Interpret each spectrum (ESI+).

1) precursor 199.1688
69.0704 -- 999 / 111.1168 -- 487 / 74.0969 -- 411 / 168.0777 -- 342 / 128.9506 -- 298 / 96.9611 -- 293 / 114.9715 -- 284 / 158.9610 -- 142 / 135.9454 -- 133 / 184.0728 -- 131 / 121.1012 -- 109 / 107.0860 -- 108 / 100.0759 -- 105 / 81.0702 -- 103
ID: Best ion formula, uncertain: C12H23O2+. This scan alone may not settle the call. RT 505 s.

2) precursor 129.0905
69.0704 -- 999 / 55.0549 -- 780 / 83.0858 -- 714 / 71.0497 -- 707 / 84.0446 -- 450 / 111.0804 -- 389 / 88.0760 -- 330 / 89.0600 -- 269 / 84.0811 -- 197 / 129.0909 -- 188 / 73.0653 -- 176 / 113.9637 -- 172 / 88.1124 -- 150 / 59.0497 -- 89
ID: Mass differences fit H2O to 111.0804, CH2O2 to 83.0858, C2H4O2 to 69.0704. Small ions: 111.0804 C7H11O+, 89.0600 C4H9O2+, 88.0760 C4H10NO+, 84.0811 C5H10N+, 84.0446 C4H6NO+, 83.0858 C6H11+, 73.0653 C4H9O+, 71.0497 C4H7O+, 69.0704 C5H9+, 59.0497 C3H7O+, 55.0549 C4H7+. Often a marker: 89.0600 (polyethylene glycol unit), 84.0811 (lysine or pipecolate immonium), 84.0446 (glutamate or glutamine fragment); isomers are possible. RT 481 s.

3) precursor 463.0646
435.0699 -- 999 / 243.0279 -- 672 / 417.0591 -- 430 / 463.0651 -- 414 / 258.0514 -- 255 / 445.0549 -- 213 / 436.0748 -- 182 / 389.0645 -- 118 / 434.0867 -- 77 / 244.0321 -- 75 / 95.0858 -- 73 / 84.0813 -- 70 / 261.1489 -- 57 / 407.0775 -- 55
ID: Mass differences fit H2O to 445.0549, CO to 435.0699, C2H2O3 to 389.0645. Small ions: 95.0858 C7H11+, 84.0813 C5H10N+. RT 507 s.

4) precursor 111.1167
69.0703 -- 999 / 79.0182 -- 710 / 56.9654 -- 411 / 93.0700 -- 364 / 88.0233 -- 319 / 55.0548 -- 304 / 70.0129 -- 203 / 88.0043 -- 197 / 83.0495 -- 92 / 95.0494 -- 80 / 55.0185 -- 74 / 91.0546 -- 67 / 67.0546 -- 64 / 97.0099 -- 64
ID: Best ion formula, uncertain: C8H15+. This scan alone may not settle the call. RT 486 s.

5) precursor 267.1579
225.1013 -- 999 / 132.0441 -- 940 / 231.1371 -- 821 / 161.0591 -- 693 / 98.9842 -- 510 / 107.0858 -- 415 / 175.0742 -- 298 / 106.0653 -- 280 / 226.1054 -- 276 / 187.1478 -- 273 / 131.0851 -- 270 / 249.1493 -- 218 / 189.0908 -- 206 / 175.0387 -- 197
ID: C15H23O4+; most likely C15H22O4 as [M+H]+. No structure assigned. Some main peaks are unassigned, so the spectrum may be mixed. RT 504 s.

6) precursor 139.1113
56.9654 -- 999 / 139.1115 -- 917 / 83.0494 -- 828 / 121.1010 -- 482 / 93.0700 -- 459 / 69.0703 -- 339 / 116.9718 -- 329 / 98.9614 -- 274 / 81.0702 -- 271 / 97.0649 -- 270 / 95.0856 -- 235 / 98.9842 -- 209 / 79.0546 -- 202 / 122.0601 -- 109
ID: Composition C9H15O+; not identified further. RT 508 s.
Peak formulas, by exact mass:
- 69.0703 C5H9+ (C4H6O lost)
- 79.0546 C6H7+ (C3H8O lost)
- 81.0702 C6H9+ (C3H6O lost)
- 83.0494 C5H7O+ (C4H8 lost)
- 93.0700 C7H9+ (C2H6O lost)
- 95.0856 C7H11+ (C2H4O lost)
- 97.0649 C6H9O+ (C3H6 lost)
- 121.1010 C9H13+ (H2O lost)
- 139.1115 precursor

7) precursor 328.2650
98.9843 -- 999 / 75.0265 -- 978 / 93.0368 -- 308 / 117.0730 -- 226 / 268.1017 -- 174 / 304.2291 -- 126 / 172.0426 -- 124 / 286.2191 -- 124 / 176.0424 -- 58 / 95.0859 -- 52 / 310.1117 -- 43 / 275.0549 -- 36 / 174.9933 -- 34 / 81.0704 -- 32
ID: Mass differences fit C3H6 to 286.2191. Small ions: 95.0859 C7H11+. RT 505 s.

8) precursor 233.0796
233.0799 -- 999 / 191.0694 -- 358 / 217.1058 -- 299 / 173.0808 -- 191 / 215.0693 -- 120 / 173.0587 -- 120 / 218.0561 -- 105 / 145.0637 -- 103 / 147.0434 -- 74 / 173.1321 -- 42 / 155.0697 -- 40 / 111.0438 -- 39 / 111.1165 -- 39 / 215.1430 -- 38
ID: Composition C13H13O4+; not identified further. RT 494 s.

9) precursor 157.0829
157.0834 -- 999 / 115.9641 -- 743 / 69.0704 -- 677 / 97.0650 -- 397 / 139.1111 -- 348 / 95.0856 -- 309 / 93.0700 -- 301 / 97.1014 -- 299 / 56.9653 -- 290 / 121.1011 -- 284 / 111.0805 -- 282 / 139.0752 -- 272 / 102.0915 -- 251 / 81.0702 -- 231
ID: Best ion formula, uncertain: C6H14NaO3+. This ion alone may not settle the call. Some main peaks are unassigned, so the spectrum may be mixed. RT 498 s.

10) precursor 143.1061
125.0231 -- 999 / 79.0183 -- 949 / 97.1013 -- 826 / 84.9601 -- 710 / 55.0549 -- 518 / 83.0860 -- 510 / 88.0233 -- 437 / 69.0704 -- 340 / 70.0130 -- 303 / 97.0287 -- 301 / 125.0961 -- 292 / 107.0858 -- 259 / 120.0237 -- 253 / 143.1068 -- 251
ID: C8H15O2+; most likely C8H14O2 as [M+H]+. No structure assigned. RT 491 s.

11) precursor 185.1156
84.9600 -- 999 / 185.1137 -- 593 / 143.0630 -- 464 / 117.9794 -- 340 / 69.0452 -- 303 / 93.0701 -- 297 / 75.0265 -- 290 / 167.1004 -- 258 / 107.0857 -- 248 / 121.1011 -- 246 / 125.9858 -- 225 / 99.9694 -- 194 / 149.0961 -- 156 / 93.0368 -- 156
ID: Mass differences fit 2 H2O to 149.0961, CH2O2 + H2O to 121.1011. Small ions: 121.1011 C9H13+, 107.0857 C8H11+, 93.0701 C7H9+. RT 501 s.

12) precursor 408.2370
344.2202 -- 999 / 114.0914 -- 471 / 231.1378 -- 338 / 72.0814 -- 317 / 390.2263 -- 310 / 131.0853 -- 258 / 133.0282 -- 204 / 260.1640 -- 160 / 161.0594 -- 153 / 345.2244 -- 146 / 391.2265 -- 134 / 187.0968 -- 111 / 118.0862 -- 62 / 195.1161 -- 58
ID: Tentatively Berkedrimane B, CC(=O)NC(C(=O)OC1CCC(C)(C)C2CC=C3C(=O)OCC3(O)C12C)C(C)C (C22H33NO6, [M+H]+). RT 498 s.
Possible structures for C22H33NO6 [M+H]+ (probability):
- Berkedrimane B, CC(=O)NC(C(=O)OC1CCC(C)(C)C2CC=C3C(=O)OCC3(O)C12C)C(C)C 0.52
- Minioluteumide D, CC(=O)NC(C(=O)OC1CCC(C)(C)C2CC(O)C3=C(COC3=O)C12C)C(C)C 0.09
- Minioluteumide E, CC(=O)NC(C(=O)OC1CC2C(C)(C)CCC(O)C2(C)C2=C1C(=O)OC2)C(C)C 0.06
- CC(=O)NC(C(=O)OC1CCC(C)(C)C2C(O)C=C3C(=O)OCC3C12C)C(C)C (in silico) 0.03
- not listed 0.30
Peak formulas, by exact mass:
- 72.0814 C4H10N+
- 114.0914 C6H12NO+
- 118.0862 C5H12NO2+
- 131.0853 C10H11+
- 133.0282 C8H5O2+
- 161.0594 C10H9O2+
- 187.0968 C9H15O4+
- 195.1161 C15H15+
- 231.1378 C15H19O2+ (C7H15NO4 lost)
- 260.1640 C16H22NO2+ (C6H12O4 lost)
- 390.2263 C22H32NO5+ (H2O lost)

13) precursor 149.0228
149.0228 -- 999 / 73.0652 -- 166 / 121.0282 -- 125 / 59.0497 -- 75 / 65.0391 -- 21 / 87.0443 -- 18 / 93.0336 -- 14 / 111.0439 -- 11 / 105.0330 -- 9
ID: Composition C8H5O3+; not identified further. RT 499 s.

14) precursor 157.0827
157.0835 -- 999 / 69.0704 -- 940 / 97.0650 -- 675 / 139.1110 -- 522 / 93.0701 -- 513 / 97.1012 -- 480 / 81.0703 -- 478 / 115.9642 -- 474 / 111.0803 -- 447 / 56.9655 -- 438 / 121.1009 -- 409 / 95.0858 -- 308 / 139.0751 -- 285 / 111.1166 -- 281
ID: Best ion formula, uncertain: C6H14NaO3+. This scan alone may not settle the call. Some main peaks are unassigned, so the spectrum may be mixed. RT 477 s.

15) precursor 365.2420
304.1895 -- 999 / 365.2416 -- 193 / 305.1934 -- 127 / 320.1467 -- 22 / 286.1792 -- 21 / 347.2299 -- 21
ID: C20H33N2O4+; most likely C20H32N2O4 as [M+H]+. No structure assigned. RT 479 s.
Peak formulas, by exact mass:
- 304.1895 C18H26NO3+ (C2H7NO lost)
- 365.2416 precursor

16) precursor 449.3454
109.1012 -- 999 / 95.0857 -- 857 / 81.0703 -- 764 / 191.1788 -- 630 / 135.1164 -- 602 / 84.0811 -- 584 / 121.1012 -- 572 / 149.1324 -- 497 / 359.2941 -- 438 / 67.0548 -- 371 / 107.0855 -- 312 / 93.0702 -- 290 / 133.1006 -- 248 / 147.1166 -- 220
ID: Small ions: 149.1324 C11H17+, 147.1166 C11H15+, 135.1164 C10H15+, 133.1006 C10H13+, 121.1012 C9H13+, 109.1012 C8H13+, 107.0855 C8H11+, 95.0857 C7H11+, 93.0702 C7H9+, 84.0811 C5H10N+, 81.0703 C6H9+, 67.0548 C5H7+. Often a marker: 84.0811 (lysine or pipecolate immonium); isomers are possible. RT 501 s.

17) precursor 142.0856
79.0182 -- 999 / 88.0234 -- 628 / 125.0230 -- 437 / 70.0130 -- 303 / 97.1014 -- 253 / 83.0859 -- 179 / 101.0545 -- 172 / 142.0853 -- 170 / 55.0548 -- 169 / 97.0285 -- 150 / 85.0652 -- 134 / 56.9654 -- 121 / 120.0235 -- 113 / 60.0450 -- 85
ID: Composition C7H12NO2+; not identified further. Possibly formed in the source. Some main peaks are unassigned, so the spectrum may be mixed. RT 501 s.

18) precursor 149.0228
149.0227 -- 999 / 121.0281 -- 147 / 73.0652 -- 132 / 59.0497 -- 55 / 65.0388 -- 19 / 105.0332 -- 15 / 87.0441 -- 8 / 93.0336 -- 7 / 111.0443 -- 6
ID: Composition C8H5O3+; not identified further. Possibly formed in the source. RT 477 s.

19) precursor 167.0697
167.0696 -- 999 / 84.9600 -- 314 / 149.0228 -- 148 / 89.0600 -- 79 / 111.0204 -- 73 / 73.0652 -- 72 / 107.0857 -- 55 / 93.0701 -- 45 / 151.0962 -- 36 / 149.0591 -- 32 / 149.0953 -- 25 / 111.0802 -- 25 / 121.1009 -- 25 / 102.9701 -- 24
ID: C9H11O3+; most likely C9H10O3 as [M+H]+. No structure assigned. RT 488 s.

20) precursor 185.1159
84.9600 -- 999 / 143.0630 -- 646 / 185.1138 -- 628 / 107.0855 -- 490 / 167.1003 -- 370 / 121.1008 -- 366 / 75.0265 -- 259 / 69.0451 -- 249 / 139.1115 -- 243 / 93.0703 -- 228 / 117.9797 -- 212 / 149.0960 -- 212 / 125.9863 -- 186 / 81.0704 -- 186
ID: Mass differences fit 2 H2O to 149.0960, CH2O2 to 139.1115, CH2O2 + H2O to 121.1008. Small ions: 139.1115 C9H15O+, 121.1008 C9H13+, 107.0855 C8H11+, 93.0703 C7H9+, 81.0704 C6H9+. RT 487 s.

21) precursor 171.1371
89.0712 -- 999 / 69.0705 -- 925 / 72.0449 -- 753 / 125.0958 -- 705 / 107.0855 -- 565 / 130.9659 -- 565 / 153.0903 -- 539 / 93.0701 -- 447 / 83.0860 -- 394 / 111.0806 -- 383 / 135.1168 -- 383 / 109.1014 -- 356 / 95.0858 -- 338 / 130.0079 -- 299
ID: Composition C10H19O2+; not identified further. RT 491 s.
Peak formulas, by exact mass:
- 69.0705 C5H9+ (C5H10O2 lost)
- 83.0860 C6H11+ (C4H8O2 lost)
- 93.0701 C7H9+ (C3H10O2 lost)
- 95.0858 C7H11+ (C3H8O2 lost)
- 107.0855 C8H11+ (C2H8O2 lost)
- 109.1014 C8H13+ (C2H6O2 lost)
- 111.0806 C7H11O+ (C3H8O lost)
- 125.0958 C8H13O+ (C2H6O lost)
- 135.1168 C10H15+ (2 H2O lost)

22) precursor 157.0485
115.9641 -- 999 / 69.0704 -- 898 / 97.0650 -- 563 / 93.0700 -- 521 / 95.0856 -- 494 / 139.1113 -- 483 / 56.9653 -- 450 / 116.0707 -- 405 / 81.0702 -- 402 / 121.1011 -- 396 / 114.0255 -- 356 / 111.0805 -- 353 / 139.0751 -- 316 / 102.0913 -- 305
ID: Best ion formula, uncertain: C7H9O4+. This scan alone may not settle the call. Some main peaks are unassigned, so the spectrum may be mixed. RT 500 s.

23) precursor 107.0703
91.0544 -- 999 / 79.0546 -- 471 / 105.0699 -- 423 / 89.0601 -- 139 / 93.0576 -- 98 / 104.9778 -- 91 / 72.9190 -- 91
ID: C4H11O3+; most likely C4H10O3 as [M+H]+. No structure assigned. RT 501 s.

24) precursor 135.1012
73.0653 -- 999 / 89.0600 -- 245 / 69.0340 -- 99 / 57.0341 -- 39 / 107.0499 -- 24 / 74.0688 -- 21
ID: [M+H]+ of C6H14O3, probably 2-(2-Ethoxyethoxy)ethanol, CCOCCOCCO. Class: Organooxygen compounds. RT 508 s.
Possible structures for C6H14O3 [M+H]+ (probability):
- 2-(2-Ethoxyethoxy)ethanol, CCOCCOCCO 0.80
- not listed 0.20
Peak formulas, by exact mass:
- 69.0340 C4H5O+ (C2H10O2 lost)
- 73.0653 C4H9O+ from *CCOCC
- 89.0600 C4H9O2+ (C2H6O lost)

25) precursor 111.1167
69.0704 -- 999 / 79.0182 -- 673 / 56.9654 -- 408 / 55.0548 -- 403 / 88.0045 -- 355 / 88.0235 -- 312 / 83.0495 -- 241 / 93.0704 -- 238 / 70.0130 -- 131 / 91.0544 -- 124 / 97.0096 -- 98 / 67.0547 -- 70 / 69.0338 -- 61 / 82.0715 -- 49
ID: Composition C8H15+; not identified further. This scan alone may not settle the call. RT 497 s.

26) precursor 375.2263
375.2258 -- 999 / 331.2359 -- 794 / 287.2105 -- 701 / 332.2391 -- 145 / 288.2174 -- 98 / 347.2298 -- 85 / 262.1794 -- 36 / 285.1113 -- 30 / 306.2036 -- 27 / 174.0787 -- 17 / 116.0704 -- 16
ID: Best ion formula, uncertain: C21H31N2O4+. This ion alone may not settle the call. RT 488 s.

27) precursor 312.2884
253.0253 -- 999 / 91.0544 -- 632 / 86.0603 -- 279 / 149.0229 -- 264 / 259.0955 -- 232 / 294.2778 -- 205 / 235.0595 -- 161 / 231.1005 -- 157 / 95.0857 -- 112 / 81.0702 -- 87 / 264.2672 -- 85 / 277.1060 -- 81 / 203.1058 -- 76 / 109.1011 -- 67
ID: Composition C19H38NO2+; not identified further. Some main peaks are unassigned, so the spectrum may be mixed. RT 500 s.

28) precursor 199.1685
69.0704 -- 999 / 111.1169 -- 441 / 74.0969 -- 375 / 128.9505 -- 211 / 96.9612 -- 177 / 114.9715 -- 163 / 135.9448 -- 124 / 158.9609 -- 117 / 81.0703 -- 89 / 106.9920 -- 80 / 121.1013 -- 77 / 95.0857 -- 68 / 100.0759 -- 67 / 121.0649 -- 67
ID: C12H23O2+; most likely C12H22O2 as [M+H]+. No structure assigned. RT 481 s.
Peak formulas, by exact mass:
- 69.0704 C5H9+ (C7H14O2 lost)
- 81.0703 C6H9+ (C6H14O2 lost)
- 95.0857 C7H11+ (C5H12O2 lost)
- 111.1169 C8H15+ (C4H8O2 lost)
- 121.1013 C9H13+ (C3H10O2 lost)

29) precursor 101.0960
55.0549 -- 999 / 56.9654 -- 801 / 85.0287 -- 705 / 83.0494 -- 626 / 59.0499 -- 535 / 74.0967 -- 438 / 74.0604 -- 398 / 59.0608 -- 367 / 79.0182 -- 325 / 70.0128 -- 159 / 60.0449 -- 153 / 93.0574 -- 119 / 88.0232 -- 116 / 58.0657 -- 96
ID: Best ion formula, uncertain: C6H13O+. This scan alone may not settle the call. Some main peaks are unassigned, so the spectrum may be mixed. RT 496 s.

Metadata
The study covers: Bacteria, Fungi
Acquired on: Q Exactive Plus
Preparation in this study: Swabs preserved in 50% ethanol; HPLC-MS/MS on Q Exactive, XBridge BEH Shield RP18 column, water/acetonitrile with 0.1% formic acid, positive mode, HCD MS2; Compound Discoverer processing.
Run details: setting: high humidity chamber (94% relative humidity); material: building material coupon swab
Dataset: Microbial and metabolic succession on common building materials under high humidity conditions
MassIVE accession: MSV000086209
